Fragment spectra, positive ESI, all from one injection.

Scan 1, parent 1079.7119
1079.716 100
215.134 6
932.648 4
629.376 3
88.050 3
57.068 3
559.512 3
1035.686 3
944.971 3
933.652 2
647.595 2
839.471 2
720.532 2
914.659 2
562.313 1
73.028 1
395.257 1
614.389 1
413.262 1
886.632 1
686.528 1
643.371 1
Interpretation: Precursor loses C6H10O4 to 933.652. Small ions: 73.028 C3H5O2+, 57.068 C4H9+. No formula scored well. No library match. Retention time: 3.1 min.

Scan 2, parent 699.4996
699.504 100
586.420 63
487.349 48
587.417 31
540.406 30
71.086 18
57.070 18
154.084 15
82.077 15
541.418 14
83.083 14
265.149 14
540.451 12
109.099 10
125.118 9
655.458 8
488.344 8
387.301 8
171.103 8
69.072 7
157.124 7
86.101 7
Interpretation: Small ions: 71.086 C5H11+, 57.070 C4H9+. No formula scored well. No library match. Retention time: 3.0 min.

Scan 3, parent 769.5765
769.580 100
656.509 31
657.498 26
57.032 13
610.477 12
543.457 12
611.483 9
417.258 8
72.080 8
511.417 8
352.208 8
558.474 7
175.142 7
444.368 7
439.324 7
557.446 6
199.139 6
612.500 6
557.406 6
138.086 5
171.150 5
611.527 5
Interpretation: Small ions: 72.080 C4H10N+. No formula scored well. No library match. Retention time: 3.3 min.

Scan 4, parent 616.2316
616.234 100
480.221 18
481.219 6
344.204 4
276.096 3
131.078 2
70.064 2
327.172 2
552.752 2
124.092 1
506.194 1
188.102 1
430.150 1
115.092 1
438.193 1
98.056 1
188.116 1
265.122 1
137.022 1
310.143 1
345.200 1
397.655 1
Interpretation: C27H34N7O10+; most likely C27H33N7O10 as [M+H]+. No structure assigned. Retention time: 1.0 min.

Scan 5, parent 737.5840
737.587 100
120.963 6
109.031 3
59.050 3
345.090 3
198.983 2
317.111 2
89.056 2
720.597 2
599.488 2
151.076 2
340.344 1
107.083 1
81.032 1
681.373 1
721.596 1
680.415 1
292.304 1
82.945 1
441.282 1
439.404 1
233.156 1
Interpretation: Small ions: 59.050 C3H7O+. No formula scored well. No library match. Retention time: 2.8 min.

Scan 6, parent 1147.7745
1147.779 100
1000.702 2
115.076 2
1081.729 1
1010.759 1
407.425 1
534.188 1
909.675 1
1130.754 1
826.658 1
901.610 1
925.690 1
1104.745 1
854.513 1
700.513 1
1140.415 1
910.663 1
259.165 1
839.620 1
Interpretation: Precursor loses NH3 to 1130.754. Small ions: 115.076 C6H11O2+. No formula scored well. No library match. Retention time: 3.3 min.

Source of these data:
Species: Antarctic bacteria
MS platform: Agilent QTOF
Study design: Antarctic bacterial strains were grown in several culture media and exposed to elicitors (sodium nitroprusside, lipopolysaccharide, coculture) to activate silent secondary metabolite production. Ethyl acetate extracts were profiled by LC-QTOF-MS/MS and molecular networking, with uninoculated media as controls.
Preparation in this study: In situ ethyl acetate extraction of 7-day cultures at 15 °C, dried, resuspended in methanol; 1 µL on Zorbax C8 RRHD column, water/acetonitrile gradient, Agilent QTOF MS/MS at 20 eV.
Treatment: sodium nitroprusside (SNP)
Medium: SCA
Dataset: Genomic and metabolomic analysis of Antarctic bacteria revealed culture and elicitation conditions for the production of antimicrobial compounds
Tags: Metabolome, Antarctic, Bacteria
